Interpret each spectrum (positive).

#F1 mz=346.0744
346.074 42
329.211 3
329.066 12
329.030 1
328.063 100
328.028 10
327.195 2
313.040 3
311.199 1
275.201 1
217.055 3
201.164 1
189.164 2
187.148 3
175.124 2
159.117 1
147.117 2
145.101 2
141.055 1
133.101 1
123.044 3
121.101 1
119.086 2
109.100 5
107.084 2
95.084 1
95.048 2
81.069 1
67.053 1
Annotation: Neutral losses: H2O to 328.063. Tentative formulas, best first: C17H16NO5S+ (score 0.81, explains 52%). The first would be C17H15NO5S as [M+H]+. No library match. Retention 289 s.

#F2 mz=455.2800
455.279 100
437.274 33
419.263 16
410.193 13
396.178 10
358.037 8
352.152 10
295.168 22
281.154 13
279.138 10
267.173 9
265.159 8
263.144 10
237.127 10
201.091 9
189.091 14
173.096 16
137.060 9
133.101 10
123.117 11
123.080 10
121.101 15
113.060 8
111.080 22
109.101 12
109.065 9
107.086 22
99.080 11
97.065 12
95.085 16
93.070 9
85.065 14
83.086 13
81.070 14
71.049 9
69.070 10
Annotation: Best ion formula, uncertain: C28H39O5+. (p = 0.88). Retention 289 s.
Peak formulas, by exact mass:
69.070 C5H9+
71.049 C4H7O+
81.070 C6H9+
83.086 C6H11+
85.065 C5H9O+
93.070 C7H9+
95.085 C7H11+
97.065 C6H9O+
99.080 C6H11O+
107.086 C8H11+
109.065 C7H9O+
109.101 C8H13+
111.080 C7H11O+
113.060 C6H9O2+
121.101 C9H13+
123.080 C8H11O+
123.117 C9H15+
133.101 C10H13+
137.060 C8H9O2+
173.096 C12H13O+
189.091 C12H13O2+
201.091 C13H13O2+
237.127 C17H17O+
263.144 C19H19O+
265.159 C19H21O+
279.138 C19H19O2+
281.154 C19H21O2+
295.168 C20H23O2+
455.279 C28H39O5+ (precursor)

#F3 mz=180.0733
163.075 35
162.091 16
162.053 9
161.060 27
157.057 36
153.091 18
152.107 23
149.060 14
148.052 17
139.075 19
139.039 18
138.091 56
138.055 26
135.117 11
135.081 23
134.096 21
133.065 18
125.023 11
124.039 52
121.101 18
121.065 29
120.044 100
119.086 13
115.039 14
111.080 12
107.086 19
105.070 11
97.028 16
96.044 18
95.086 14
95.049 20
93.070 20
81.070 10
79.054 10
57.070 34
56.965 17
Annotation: Small ions: 134.096 C9H12N+, 119.086 C9H11+, 107.086 C8H11+, 105.070 C8H9+, 97.028 C5H5O2+, 96.044 C5H6NO+, 57.070 C4H9+. Formula: undetermined. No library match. Retention 290 s.

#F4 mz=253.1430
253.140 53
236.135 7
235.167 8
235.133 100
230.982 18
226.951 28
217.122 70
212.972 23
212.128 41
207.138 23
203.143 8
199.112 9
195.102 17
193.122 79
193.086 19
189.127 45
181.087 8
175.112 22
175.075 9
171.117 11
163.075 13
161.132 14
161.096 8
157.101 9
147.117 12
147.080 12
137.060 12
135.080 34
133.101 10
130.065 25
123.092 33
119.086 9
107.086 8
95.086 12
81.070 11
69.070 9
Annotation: Neutral losses: H2O to 235.133, 2 H2O to 217.122, C2H4O2 to 193.122, CH2O2 + H2O to 189.127. Tentative formulas, best first: C14H21O4+ (score 0.89, explains 71%). The first would be C14H20O4 as [M+H]+. Assuming C14H21O4+: fragment formulas: 235.133 C14H19O3+, 217.122 C14H17O2+, 207.138 C13H19O2+, 199.112 C14H15O+, 195.102 C11H15O3+, 193.122 C12H17O2+, 193.086 C11H13O3+, 189.127 C13H17O+, 181.087 C10H13O3+, 175.112 C12H15O+, 175.075 C11H11O2+, 171.117 C13H15+, 163.075 C10H11O2+, 161.132 C12H17+, 161.096 C11H13O+, 157.101 C12H13+, 147.117 C11H15+, 147.080 C10H11O+, 137.060 C8H9O2+, 135.080 C9H11O+, 133.101 C10H13+, 119.086 C9H11+, 107.086 C8H11+, 95.086 C7H11+, 81.070 C6H9+, 69.070 C5H9+. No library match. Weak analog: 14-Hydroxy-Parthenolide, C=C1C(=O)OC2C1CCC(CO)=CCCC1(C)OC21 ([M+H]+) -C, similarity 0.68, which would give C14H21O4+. Retention 290 s.

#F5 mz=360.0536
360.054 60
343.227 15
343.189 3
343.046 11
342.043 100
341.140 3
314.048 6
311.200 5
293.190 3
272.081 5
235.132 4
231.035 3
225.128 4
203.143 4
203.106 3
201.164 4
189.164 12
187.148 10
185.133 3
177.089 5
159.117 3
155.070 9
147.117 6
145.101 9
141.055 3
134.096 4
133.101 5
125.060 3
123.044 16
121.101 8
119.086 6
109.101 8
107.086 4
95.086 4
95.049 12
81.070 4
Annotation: Ion C17H14NO6S+, likely [M+H]+ of C17H13NO6S; structure open. (p = 0.71). Retention 290 s.
Peak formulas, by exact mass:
95.049 C6H7O+
123.044 C7H7O2+
314.048 C16H12NO4S+ (CH2O2 lost)
342.043 C17H12NO5S+ (H2O lost)
360.054 C17H14NO6S+ (precursor)

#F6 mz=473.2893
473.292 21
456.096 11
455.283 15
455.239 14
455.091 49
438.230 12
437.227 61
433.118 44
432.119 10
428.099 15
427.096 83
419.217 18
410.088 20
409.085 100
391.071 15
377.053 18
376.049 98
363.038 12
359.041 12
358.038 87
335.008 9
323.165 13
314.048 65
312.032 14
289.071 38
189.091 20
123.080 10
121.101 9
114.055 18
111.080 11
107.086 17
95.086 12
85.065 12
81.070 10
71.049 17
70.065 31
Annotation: Small ions: 123.080 C8H11O+, 121.101 C9H13+, 114.055 C5H8NO2+, 111.080 C7H11O+, 107.086 C8H11+, 95.086 C7H11+, 85.065 C5H9O+, 81.070 C6H9+, 71.049 C4H7O+, 70.065 C4H8N+. Formula: undetermined. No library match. Retention 291 s.

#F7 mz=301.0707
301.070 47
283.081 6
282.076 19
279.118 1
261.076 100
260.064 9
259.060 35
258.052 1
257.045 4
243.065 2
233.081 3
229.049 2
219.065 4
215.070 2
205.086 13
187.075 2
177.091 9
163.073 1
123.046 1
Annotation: Likely metal adduct ion. (p = 0.51). Retention 292 s.

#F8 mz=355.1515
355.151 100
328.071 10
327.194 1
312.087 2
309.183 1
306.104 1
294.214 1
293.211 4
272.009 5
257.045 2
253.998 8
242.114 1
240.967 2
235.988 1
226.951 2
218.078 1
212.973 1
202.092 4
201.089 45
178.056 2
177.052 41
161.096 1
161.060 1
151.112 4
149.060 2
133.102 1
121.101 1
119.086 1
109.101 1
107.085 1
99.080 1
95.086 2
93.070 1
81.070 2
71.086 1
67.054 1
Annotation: Ion C19H24NaO5+, likely [M+Na]+ of C19H24O5; structure open. (p = 0.87). Retention 292 s.
Peak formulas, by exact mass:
149.060 C9H9O2+
151.112 C10H15O+
177.052 C8H10NaO3+
201.089 C11H14NaO2+
355.151 C19H24NaO5+ (precursor)

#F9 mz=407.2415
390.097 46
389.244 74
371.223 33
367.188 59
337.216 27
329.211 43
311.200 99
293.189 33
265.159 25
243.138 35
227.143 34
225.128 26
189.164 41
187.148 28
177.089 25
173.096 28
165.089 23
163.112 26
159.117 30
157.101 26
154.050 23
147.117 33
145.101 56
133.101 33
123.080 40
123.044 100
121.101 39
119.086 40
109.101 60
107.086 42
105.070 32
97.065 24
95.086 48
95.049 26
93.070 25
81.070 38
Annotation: Ion C23H35O6+, likely [M+H]+ of C23H34O6; structure open. This scan alone may not settle the call. (p = 0.83). Retention 293 s.
Peak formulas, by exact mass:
81.070 C6H9+
93.070 C7H9+
95.049 C6H7O+
95.086 C7H11+
97.065 C6H9O+
105.070 C8H9+
107.086 C8H11+
109.101 C8H13+
119.086 C9H11+
121.101 C9H13+
123.044 C7H7O2+
123.080 C8H11O+
133.101 C10H13+
145.101 C11H13+
147.117 C11H15+
157.101 C12H13+
159.117 C12H15+
163.112 C11H15O+
173.096 C12H13O+
187.148 C14H19+
189.164 C14H21+
227.143 C16H19O+
243.138 C16H19O2+
311.200 C21H27O2+ (C2H8O4 lost)
329.211 C21H29O3+ (C2H6O3 lost)

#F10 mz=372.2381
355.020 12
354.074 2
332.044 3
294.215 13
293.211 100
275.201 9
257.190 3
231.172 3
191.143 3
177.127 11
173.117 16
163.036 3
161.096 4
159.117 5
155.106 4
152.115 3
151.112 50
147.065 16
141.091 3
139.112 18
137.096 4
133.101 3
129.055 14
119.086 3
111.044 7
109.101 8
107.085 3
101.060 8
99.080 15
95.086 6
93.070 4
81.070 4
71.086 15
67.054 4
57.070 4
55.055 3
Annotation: Best ion formula, uncertain: C19H34NO6+. (p = 0.63). Retention 294 s.
Peak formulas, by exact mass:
67.054 C5H7+
71.086 C5H11+
81.070 C6H9+
95.086 C7H11+
99.080 C6H11O+
101.060 C5H9O2+
109.101 C8H13+
111.044 C6H7O2+
129.055 C6H9O3+
139.112 C9H15O+
147.065 C6H11O4+
151.112 C10H15O+
155.106 C9H15O2+
159.117 C12H15+
173.117 C9H17O3+
177.127 C12H17O+
275.201 C18H27O2+ (CH7NO4 lost)
293.211 C18H29O3+ (CH5NO3 lost)

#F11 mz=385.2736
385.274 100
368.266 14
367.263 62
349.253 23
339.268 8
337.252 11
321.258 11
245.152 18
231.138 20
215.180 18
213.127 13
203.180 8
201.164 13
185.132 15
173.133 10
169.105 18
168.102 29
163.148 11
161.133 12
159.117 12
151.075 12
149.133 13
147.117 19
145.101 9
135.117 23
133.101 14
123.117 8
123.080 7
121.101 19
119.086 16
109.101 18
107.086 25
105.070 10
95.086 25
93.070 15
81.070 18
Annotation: Tentatively terpestacin, CC1=CCC2(C)C(=O)C(O)=C(C(C)CO)C2CC=C(C)C(O)CCC(C)=CCC1 (C25H38O4, [M+H-H2O]+). (p = 0.58). Retention 294 s.
Peak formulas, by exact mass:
81.070 C6H9+
93.070 C7H9+
95.086 C7H11+
105.070 C8H9+
107.086 C8H11+
109.101 C8H13+
119.086 C9H11+
121.101 C9H13+
123.080 C8H11O+
123.117 C9H15+
133.101 C10H13+
135.117 C10H15+
145.101 C11H13+
147.117 C11H15+
149.133 C11H17+
151.075 C9H11O2+
159.117 C12H15+
161.133 C12H17+
163.148 C12H19+
173.133 C13H17+
185.132 C14H17+
201.164 C15H21+
203.180 C15H23+
213.127 C15H17O+
215.180 C16H23+
231.138 C15H19O2+
321.258 C24H33+ (CH2O2 + H2O lost)
337.252 C24H33O+ (CH4O2 lost)
339.268 C24H35O+ (CH2O2 lost)
349.253 C25H33O+ (2 H2O lost)
367.263 C25H35O2+ (H2O lost)
385.274 C25H37O3+ (precursor)
Structure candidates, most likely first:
terpestacin, CC1=CCC2(C)C(=O)C(O)=C(C(C)CO)C2CC=C(C)C(O)CCC(C)=CCC1 as [M+H-H2O]+ (58%)
C=C(C)C1CCC2(C)CCC3(C)CC4C(C(=O)C(O)C4C)C(C=O)=CCC3C12 as [M+H]+ (3%)
other (39%)

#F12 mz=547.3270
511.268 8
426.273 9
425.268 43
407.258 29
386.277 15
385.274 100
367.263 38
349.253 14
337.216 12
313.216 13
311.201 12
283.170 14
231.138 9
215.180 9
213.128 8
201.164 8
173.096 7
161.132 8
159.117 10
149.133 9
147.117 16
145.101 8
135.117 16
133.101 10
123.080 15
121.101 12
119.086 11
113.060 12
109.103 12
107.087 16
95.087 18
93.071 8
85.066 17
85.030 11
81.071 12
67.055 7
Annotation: Ion C31H47O8+, likely [M+H]+ of C31H46O8; structure open. This scan alone may not settle the call. (p = 0.79). Retention 295 s.
Peak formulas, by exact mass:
113.060 C6H9O2+
119.086 C9H11+
121.101 C9H13+
123.080 C8H11O+
133.101 C10H13+
135.117 C10H15+
145.101 C11H13+
147.117 C11H15+
149.133 C11H17+
159.117 C12H15+
161.132 C12H17+
173.096 C12H13O+
201.164 C15H21+
213.128 C15H17O+
215.180 C16H23+
231.138 C15H19O2+
283.170 C19H23O2+
311.201 C21H27O2+
313.216 C21H29O2+
337.216 C23H29O2+
349.253 C25H33O+
367.263 C25H35O2+
385.274 C25H37O3+
425.268 C27H37O4+

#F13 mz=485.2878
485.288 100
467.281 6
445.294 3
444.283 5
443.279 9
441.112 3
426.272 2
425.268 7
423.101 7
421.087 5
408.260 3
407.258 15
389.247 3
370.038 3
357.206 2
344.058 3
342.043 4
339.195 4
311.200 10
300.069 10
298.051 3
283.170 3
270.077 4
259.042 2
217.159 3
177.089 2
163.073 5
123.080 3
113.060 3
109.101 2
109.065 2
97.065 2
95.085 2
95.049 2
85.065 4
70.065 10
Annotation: Small ions: 123.080 C8H11O+, 113.060 C6H9O2+, 109.101 C8H13+, 109.065 C7H9O+, 97.065 C6H9O+, 95.085 C7H11+, 95.049 C6H7O+, 85.065 C5H9O+, 70.065 C4H8N+. Formula: undetermined. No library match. Retention 295 s.

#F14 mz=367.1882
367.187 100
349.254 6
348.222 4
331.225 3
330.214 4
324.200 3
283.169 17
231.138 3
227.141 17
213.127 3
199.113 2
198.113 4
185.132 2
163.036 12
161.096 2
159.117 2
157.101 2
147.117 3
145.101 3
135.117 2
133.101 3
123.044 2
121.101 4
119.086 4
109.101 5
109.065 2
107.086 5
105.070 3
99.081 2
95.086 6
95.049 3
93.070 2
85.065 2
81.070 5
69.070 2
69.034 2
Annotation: Best ion formula, uncertain: C21H28NaO4+. (p = 0.86). Retention 295 s.
Peak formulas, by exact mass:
69.034 C4H5O+
69.070 C5H9+
81.070 C6H9+
85.065 C5H9O+
93.070 C7H9+
95.049 C6H7O+
95.086 C7H11+
99.081 C6H11O+
105.070 C8H9+
107.086 C8H11+
109.065 C7H9O+
109.101 C8H13+
119.086 C9H11+
121.101 C9H13+
123.044 C7H7O2+
133.101 C10H13+
135.117 C10H15+
145.101 C11H13+
147.117 C11H15+
157.101 C12H13+
159.117 C12H15+
161.096 C11H13O+
163.036 C7H8NaO3+
185.132 C14H17+
213.127 C15H17O+
227.141 C14H20NaO+
231.138 C15H19O2+
283.169 C19H23O2+ (C2H5NaO2 lost)
367.187 C21H28NaO4+ (precursor)
Structure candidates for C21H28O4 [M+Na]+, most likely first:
21-hydroxypregn-4-ene-3,11,20-trione, CC12CCC(=O)C=C1CCC1C2C(=O)CC2(C)C(C(=O)CO)CCC12 (11%)
other (89%)

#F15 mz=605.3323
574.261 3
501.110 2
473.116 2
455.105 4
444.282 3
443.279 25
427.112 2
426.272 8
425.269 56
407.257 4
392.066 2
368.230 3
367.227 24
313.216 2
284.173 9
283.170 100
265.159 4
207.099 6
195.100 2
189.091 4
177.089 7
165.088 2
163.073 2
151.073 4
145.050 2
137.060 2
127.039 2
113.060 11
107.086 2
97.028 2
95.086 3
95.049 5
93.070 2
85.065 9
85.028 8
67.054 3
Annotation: Ion C33H49O10+, likely [M+H]+ of C33H48O10; structure open. Likely class: Steroids and steroid derivatives. (p = 0.87). Retention 296 s.
Peak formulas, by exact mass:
85.028 C4H5O2+
85.065 C5H9O+
95.049 C6H7O+
113.060 C6H9O2+
189.091 C12H13O2+
283.170 C19H23O2+
367.227 C24H31O3+
407.257 C27H35O3+
425.269 C27H37O4+
443.279 C27H39O5+

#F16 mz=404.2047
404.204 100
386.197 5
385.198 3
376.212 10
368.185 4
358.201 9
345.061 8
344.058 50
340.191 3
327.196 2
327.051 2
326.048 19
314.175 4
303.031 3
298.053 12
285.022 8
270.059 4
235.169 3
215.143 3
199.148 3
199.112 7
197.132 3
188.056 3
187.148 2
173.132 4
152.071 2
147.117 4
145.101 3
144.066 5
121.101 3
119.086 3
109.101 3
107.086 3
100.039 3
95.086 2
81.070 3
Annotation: Best ion formula, uncertain: C20H31NNaO6+. This scan alone may not settle the call. Retention 297 s.

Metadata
Sample origin: Alternaria
Instrument: Q Exactive
Preparation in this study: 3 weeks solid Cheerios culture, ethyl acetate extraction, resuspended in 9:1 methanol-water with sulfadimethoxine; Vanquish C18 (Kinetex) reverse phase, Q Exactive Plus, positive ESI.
Time: 3 weeks
Extract: ethyl acetate
Material: fungal culture extract
Method: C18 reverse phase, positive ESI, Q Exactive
Study: Chemical and Genetic Fungal Diversity
Repository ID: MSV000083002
